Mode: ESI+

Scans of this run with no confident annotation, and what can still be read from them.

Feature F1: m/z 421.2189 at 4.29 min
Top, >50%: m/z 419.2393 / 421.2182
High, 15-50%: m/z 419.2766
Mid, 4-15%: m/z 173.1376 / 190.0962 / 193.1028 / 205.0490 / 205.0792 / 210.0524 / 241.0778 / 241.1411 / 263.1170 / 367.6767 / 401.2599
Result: Tentative composition C21H34NaO7+. A better scan would help confirm this.

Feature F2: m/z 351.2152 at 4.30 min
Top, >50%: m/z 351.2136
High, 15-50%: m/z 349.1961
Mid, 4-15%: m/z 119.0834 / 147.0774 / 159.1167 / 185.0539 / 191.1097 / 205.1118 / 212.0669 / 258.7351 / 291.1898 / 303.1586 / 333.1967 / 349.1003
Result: Small ions: 159.1167 C12H15+.

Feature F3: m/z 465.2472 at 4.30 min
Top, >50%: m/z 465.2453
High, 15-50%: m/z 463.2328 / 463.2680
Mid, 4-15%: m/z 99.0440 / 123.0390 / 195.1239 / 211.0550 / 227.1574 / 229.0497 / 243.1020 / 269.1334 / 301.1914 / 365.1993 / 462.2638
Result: Small ions: 99.0440 C5H7O2+.

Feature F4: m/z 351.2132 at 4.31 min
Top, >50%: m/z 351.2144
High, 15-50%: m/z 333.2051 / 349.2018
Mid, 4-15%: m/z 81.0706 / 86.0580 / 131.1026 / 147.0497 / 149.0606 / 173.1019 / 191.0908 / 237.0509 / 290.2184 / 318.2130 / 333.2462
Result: Tentative composition C18H32NaO5+. A better scan would help confirm this.

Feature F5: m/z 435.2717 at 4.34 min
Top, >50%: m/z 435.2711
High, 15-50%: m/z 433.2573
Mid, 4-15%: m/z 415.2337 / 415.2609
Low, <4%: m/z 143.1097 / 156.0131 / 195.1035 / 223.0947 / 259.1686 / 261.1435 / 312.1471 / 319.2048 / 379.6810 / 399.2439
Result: Tentative composition C23H40NaO6+. A better scan would help confirm this.

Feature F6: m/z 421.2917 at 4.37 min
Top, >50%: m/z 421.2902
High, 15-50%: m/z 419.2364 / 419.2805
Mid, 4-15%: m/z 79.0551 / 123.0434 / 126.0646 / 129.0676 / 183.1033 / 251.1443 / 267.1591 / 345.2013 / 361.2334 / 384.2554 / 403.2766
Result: Not annotated.

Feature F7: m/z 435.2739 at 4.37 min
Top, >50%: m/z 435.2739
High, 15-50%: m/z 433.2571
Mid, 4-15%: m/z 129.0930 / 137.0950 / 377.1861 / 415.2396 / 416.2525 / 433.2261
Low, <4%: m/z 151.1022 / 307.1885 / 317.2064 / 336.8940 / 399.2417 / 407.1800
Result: Tentative composition C25H39O6+.

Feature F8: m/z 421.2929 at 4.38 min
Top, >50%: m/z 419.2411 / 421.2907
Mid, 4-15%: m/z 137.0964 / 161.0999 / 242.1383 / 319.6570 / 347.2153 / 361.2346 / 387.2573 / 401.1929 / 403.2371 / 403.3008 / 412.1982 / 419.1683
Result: Small ions: 137.0964 C9H13O+.

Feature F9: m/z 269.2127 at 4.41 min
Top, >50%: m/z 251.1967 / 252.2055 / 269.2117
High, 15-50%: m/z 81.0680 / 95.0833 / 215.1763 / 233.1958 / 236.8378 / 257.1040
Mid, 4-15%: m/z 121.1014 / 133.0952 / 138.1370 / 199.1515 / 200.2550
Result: Small ions: 121.1014 C9H13+.

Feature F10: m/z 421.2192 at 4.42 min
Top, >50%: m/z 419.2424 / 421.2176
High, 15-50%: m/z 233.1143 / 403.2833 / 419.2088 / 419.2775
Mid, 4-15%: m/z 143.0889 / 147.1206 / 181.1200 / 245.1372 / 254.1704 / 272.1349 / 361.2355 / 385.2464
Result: Tentative composition C21H34NaO7+. A better scan would help confirm this.

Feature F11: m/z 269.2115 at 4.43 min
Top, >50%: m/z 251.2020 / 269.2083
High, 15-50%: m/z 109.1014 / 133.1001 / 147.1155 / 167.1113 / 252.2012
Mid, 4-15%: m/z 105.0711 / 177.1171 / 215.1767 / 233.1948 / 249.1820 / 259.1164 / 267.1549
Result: Small ions: 109.1014 C8H13+.

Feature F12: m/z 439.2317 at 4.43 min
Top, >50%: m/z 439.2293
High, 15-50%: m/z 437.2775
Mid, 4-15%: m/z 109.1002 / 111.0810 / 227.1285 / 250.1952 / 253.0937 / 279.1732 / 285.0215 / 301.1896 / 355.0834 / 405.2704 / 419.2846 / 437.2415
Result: Not annotated.

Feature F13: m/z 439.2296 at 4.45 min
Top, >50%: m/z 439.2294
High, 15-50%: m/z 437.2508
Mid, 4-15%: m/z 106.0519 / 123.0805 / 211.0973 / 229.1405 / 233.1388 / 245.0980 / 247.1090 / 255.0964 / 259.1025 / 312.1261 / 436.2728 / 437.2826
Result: Small ions: 123.0805 C8H11O+.

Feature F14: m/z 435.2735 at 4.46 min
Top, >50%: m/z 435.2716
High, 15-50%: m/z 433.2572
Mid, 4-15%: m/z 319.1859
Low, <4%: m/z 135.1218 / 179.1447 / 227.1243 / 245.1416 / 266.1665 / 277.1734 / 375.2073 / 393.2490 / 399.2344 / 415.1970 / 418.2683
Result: Tentative composition C23H40NaO6+. A better scan would help confirm this.

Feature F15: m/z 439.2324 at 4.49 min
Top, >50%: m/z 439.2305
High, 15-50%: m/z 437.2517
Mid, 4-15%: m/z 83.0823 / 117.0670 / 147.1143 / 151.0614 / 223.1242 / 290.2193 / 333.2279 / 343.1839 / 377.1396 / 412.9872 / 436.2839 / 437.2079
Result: Small ions: 151.0614 C6H7N4O+.

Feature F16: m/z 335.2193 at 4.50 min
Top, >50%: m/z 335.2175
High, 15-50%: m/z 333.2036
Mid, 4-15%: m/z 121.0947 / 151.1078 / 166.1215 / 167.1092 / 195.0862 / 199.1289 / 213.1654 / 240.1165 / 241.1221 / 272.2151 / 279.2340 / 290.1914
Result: Tentative composition C18H32NaO4+. A better scan would help confirm this.

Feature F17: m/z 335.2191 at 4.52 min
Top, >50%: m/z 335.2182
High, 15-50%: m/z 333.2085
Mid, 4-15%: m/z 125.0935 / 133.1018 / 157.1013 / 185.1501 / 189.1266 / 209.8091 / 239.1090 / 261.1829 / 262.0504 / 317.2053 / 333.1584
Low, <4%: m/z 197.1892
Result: Tentative composition C18H32NaO4+.

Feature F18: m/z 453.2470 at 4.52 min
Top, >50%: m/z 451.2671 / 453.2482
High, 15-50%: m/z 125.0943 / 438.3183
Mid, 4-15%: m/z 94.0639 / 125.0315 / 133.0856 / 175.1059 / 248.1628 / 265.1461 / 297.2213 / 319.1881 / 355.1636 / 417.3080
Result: Small ions: 133.0856 C6H13O3+. Possible markers: 133.0856 (polyethylene glycol unit).

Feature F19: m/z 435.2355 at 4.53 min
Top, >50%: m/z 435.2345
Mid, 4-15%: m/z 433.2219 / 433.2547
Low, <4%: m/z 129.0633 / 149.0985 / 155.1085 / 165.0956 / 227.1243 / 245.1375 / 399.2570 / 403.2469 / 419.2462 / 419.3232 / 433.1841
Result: Losses from the precursor: HCl to 399.2570.

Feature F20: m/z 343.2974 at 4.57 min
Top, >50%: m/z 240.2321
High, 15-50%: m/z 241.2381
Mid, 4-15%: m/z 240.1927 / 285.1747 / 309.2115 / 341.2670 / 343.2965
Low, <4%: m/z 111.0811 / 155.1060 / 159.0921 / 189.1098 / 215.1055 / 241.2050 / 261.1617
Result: The ion is C19H39N2O3+. Class: Carboxylic acids and derivatives. A better scan would help confirm this.
Assigned peaks: 240.2321: C15H30NO+; 343.2965: C19H39N2O3+ precursor

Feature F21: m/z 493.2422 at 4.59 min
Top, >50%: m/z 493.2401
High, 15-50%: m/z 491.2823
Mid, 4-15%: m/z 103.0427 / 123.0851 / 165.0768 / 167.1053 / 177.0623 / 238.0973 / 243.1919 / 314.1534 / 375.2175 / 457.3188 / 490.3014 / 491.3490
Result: Tentative composition C24H38NaO9+. This ion alone may not settle the call.

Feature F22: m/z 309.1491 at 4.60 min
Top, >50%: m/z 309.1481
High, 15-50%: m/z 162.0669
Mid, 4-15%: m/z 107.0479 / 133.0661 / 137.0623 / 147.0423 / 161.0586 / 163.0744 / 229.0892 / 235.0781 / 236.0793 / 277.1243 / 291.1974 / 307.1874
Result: Tentative composition C20H21O3+.

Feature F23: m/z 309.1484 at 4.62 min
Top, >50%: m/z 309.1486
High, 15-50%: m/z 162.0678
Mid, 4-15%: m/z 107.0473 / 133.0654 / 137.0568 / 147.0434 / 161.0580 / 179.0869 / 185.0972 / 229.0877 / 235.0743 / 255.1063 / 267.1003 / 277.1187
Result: The ion is C20H21O3+. A better scan would help confirm this.

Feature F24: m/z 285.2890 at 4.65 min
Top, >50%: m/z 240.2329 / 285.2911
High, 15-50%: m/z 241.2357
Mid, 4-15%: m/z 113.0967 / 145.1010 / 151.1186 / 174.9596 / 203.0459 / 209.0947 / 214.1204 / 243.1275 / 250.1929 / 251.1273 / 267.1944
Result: No confident match or formula.

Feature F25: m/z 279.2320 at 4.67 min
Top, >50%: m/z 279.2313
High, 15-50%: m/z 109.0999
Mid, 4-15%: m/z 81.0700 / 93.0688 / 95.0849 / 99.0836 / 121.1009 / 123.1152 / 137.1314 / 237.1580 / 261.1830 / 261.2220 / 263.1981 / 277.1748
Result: The ion is C18H31O2+.

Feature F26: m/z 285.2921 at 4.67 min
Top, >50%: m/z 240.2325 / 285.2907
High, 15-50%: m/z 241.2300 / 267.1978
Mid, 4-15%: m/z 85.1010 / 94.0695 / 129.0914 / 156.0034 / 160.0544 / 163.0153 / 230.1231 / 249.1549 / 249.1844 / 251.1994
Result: Small ions: 85.1010 C6H13+.

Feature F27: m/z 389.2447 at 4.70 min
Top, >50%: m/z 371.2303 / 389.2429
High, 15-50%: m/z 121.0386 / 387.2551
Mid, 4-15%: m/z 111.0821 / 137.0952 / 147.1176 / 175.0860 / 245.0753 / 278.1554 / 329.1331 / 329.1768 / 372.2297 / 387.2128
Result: Tentative composition C22H33N2O4+. A better scan would help confirm this.

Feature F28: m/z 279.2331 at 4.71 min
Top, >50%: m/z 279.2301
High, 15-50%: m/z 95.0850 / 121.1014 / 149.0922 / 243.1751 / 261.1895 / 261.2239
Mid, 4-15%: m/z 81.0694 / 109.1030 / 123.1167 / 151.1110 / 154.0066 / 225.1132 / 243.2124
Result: Tentative composition C18H31O2+. A better scan would help confirm this.

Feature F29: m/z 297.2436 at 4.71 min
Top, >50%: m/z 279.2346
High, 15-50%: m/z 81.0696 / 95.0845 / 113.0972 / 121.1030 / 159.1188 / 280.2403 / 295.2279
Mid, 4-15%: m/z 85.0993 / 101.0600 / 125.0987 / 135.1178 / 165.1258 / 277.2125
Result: Tentative composition C18H33O3+.
